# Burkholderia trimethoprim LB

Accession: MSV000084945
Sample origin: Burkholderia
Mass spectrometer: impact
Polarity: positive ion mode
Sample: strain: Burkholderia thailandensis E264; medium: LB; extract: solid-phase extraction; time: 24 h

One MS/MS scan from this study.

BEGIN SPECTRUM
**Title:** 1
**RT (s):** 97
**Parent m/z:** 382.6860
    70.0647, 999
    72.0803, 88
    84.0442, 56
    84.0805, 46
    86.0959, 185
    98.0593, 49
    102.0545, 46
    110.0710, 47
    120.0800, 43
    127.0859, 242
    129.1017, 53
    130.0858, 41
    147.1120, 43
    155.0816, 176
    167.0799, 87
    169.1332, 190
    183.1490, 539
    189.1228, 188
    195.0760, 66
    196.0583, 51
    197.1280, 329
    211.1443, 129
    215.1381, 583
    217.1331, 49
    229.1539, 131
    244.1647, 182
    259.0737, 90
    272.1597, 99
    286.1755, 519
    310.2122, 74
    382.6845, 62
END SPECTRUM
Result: By mass alone: 169.1332 C9H17N2O+, 155.0816 C7H11N2O2+, 129.1017 C6H13N2O+, 86.0959 C5H12N+, 84.0442 C4H6NO+, 72.0803 C4H10N+, 70.0647 C4H8N+. Possible markers: 86.0959 (leucine or isoleucine immonium), 70.0647 (proline immonium). No formula scored well. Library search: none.
